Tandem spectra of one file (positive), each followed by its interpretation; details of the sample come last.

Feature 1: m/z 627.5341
91.0540	23	C7H7+
93.0697	16	C7H9+
95.0854	41	C7H11+
97.1011	11	C7H13+
105.0699	22	C8H9+
107.0855	9	C8H11+
109.1012	23	C8H13+
117.0698	10	C9H9+
119.0857	30	C9H11+
121.1012	12	C9H13+
123.1169	11	C9H15+
131.0856	11	C10H11+
133.1014	23	C10H13+
137.1325	6	C10H17+
145.1016	7	C11H13+
147.1170	12	C11H15+
171.1171	6	C13H15+
203.1799	21	C15H23+
267.2687	7	C18H35O+
341.3052	100	C21H41O3+
395.3156	11	C24H43O4+
627.5351	34	precursor
Identity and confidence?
Best ion formula, uncertain: C41H71O4+. RT = 17.2 min

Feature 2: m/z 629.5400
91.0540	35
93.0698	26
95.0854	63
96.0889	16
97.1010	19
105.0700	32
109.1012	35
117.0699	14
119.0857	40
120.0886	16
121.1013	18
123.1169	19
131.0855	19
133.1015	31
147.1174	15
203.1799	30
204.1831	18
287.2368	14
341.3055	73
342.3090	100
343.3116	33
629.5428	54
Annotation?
Best ion formula, uncertain: C41H71O4+. Likely class: Glycerolipids. What was isolated is the M+2 isotope of that ion. Estimated probability 0.84. RT = 17.0 min

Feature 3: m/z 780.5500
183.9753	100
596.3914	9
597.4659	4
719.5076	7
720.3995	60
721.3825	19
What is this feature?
Best ion formula, uncertain: C44H79NO8P+. RT = 17.8 min

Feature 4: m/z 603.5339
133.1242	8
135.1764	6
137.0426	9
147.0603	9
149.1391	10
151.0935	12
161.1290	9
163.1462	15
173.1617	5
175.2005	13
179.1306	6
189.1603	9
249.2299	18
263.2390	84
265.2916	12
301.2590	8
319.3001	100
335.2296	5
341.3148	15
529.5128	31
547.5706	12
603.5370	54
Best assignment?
Best ion formula, uncertain: C39H71O4+. RT = 17.3 min

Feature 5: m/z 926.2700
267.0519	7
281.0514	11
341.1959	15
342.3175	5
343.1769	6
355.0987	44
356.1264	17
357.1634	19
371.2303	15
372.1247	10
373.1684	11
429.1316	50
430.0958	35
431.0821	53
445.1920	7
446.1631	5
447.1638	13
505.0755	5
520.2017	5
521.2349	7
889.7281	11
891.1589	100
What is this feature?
Reads as siloxane background ion. A better scan would help confirm this. Estimated probability 0.88. RT = 17.5 min

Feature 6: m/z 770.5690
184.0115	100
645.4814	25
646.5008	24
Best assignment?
Composition C43H81NO8P+; not identified further. A better scan would help confirm this. RT = 18.2 min

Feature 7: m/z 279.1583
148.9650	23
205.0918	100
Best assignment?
Best ion formula, uncertain: C16H23O4+. A better scan would help confirm this. Much of the strong signal is not assigned to this ion. RT = 18.4 min

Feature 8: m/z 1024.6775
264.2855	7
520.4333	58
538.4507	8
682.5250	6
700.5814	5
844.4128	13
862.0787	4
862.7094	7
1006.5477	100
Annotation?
Best ion formula, uncertain: C52H98NO18+. A better scan would help confirm this. Much of the strong signal is not assigned to this ion. RT = 17.9 min

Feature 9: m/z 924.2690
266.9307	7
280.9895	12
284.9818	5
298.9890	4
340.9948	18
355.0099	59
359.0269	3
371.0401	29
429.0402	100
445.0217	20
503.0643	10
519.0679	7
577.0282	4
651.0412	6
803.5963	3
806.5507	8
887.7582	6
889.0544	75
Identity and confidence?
Reads as siloxane background ion. A better scan would help confirm this. Estimated probability 0.93. RT = 17.5 min

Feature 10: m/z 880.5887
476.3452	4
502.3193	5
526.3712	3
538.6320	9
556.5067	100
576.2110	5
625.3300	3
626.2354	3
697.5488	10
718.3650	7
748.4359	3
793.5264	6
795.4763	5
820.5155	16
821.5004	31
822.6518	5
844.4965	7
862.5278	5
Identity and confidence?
A weak lead: PI 36:2, C45H83O13P, [M+NH4]+. A better scan would help confirm this. Estimated probability 0.66. RT = 17.3 min

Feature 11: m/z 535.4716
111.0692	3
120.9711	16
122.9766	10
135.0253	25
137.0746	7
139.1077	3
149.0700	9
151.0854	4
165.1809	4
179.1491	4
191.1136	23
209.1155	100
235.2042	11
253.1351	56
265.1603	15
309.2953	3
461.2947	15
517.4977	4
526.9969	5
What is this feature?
Composition C34H63O4+; not identified further. A better scan would help confirm this. RT = 18.1 min

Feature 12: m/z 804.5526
183.9930	100	C7H5O4P+•
620.4681	4	C40H62NO4+ (loss of C6H17O4P)
743.7054	4
744.4952	26	C43H71NO7P+ (loss of C3H8O)
745.4423	10
Which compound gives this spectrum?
Likely the lipid PC 38:7 (C46H78NO8P, [M+H]+). A better scan would help confirm this. Estimated probability 0.79. RT = 17.1 min

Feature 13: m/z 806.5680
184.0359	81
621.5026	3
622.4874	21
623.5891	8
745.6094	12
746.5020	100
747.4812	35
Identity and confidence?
Best ion formula, uncertain: C46H81NO8P+. RT = 17.8 min

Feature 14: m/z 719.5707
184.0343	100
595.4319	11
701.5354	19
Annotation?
Best ion formula, uncertain: C39H80N2O7P+. A better scan would help confirm this. RT = 17.6 min

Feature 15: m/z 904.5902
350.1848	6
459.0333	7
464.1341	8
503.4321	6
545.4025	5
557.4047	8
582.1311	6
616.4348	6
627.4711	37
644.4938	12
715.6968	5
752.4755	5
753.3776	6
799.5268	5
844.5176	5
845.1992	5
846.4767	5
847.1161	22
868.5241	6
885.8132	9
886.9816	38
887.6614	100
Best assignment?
Best ion formula, uncertain: C47H87NO13P+. Much of the strong signal is not assigned to this ion. RT = 16.9 min

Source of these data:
Species: Homo sapiens
Instrument: LTQ Velos ETD
Method: LC-MS/MS lipidomics positive mode
Clinical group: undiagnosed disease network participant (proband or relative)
Material: blood plasma
Study: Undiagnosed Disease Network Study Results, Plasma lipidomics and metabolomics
